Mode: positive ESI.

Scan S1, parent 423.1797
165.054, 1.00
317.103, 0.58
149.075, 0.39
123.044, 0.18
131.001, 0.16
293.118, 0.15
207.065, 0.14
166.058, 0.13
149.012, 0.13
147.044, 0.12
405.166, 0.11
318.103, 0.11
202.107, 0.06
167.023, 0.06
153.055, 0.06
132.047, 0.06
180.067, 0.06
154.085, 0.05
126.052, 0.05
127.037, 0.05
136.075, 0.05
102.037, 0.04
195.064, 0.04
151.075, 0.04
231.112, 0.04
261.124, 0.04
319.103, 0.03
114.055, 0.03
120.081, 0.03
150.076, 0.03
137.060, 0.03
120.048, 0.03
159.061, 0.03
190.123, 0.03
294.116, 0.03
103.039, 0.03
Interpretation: Small ions: 153.055 C8H9O3+, 123.044 C7H7O2+. Elutes at 167 s.

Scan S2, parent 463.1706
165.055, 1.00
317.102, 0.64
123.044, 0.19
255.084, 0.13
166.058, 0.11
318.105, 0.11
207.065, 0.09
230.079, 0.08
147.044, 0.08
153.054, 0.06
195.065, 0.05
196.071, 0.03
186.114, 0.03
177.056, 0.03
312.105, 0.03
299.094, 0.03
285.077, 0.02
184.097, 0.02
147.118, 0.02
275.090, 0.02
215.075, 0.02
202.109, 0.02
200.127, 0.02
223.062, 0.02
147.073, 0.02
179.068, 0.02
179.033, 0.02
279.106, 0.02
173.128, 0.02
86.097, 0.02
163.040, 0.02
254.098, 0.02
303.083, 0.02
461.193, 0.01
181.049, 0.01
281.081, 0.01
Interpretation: Small ions: 153.054 C8H9O3+, 123.044 C7H7O2+. Elutes at 169 s.

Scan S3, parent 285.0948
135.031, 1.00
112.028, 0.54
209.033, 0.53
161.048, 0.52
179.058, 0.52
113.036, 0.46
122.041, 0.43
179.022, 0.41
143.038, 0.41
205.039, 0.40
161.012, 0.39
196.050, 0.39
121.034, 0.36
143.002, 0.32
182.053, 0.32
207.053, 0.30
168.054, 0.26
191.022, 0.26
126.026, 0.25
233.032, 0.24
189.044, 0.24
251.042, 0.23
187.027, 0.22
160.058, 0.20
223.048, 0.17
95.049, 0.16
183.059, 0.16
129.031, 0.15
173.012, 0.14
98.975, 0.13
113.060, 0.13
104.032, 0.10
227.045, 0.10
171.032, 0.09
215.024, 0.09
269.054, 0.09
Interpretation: Small ions: 113.060 C6H9O2+, 95.049 C6H7O+. Elutes at 75 s.

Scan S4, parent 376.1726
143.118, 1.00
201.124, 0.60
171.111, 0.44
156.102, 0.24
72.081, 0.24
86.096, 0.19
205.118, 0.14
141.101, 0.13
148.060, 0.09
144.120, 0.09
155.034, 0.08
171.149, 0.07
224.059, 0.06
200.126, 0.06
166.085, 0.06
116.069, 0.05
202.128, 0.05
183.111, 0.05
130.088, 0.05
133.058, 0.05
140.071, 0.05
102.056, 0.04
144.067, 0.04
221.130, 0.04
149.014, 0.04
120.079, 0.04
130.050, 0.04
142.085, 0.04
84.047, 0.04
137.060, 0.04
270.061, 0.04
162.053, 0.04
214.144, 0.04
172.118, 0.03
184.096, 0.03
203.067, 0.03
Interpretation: Ion C15H26N3O8+, likely [M+H]+ of C15H25N3O8; structure open. This scan alone may not settle the call. Elutes at 34 s.
Annotated peaks: 72.081 C4H10N+; 86.096 C5H12N+; 130.050 C5H8NO3+; 137.060 C8H9O2+; 140.071 C7H10NO2+; 143.118 C7H15N2O+; 148.060 C5H10NO4+; 155.034 C7H7O4+; 156.102 C8H14NO2+; 171.149 C9H19N2O+; 201.124 C9H17N2O3+; 205.118 C8H17N2O4+
Possible structures for C15H25N3O8 [M+H]+ (probability): 11% Asp-Ile-Glu, CCC(C)C(NC(=O)C(N)CC(=O)O)C(=O)NC(CCC(=O)O)C(=O)O; 3% Asp-Leu-Glu, CC(C)CC(NC(=O)C(N)CC(=O)O)C(=O)NC(CCC(=O)O)C(=O)O; 86% other

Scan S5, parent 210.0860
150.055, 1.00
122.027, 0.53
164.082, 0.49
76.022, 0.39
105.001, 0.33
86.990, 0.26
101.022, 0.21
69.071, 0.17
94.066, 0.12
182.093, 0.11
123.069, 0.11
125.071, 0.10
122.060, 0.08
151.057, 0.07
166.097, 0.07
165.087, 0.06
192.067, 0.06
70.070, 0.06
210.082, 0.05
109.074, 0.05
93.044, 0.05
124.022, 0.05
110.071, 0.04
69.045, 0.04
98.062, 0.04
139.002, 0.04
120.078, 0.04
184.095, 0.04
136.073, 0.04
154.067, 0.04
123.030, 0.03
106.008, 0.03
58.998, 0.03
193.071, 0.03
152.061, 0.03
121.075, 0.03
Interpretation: Small ions: 166.097 C8H12N3O+, 125.071 C6H9N2O+, 122.060 C7H8NO+. Elutes at 23 s.

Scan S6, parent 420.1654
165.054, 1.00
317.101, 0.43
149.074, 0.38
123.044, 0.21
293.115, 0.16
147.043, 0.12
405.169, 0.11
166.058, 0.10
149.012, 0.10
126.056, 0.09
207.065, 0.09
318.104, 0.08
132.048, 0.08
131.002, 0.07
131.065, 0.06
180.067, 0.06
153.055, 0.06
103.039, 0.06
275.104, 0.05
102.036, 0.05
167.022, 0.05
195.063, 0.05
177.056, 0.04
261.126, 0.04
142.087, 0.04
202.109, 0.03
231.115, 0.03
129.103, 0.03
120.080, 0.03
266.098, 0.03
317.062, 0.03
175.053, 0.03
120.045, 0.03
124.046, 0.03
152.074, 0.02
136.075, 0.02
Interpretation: Small ions: 153.055 C8H9O3+, 123.044 C7H7O2+, 103.039 C4H7O3+. Elutes at 166 s.

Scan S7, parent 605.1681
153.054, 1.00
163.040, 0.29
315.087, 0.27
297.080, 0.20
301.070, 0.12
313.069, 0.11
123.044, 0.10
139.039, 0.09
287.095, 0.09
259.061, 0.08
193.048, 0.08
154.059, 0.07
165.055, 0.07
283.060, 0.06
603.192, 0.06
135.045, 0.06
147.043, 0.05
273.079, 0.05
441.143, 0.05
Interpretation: Ion C32H29O12+, likely [M+H]+ of C32H28O12; structure open. Likely class: Flavonoids. Elutes at 107 s.
Annotated peaks: 123.044 C7H7O2+; 139.039 C7H7O3+; 147.043 C9H7O2+; 153.054 C8H9O3+; 165.055 C9H9O3+; 193.048 C10H9O4+; 283.060 C16H11O5+; 301.070 C16H13O6+; 313.069 C17H13O6+; 315.087 C17H15O6+

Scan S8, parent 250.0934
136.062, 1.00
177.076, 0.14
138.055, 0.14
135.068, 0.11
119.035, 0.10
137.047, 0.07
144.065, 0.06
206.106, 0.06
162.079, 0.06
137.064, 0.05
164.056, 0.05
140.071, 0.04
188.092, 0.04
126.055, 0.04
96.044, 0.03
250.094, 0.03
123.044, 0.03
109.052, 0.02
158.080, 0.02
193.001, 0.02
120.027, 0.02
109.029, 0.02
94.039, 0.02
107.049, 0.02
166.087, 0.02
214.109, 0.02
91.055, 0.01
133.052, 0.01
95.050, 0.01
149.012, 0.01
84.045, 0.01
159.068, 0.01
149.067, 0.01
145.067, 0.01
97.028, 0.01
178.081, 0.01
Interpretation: Ion C10H12N5O3+, likely [M+H]+ of C10H11N5O3; structure open. Elutes at 24 s.
Annotated peaks: 119.035 C5H3N4+; 135.068 C8H9NO+•; 136.062 C5H6N5+; 138.055 C7H8NO2+; 140.071 C7H10NO2+; 144.065 C6H10NO3+; 164.056 C6H6N5O+; 177.076 C8H9N4O+; 250.094 C10H12N5O3+ precursor

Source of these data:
Source given for the study: food metagenome
MS platform: maXis
Preparation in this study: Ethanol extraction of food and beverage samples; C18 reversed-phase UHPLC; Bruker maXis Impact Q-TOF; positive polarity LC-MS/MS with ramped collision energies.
Extract: ethanol
Material: food and beverage
Method: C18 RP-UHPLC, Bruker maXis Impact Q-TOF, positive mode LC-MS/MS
Project: Global Foodomics dataset 3500
Accession: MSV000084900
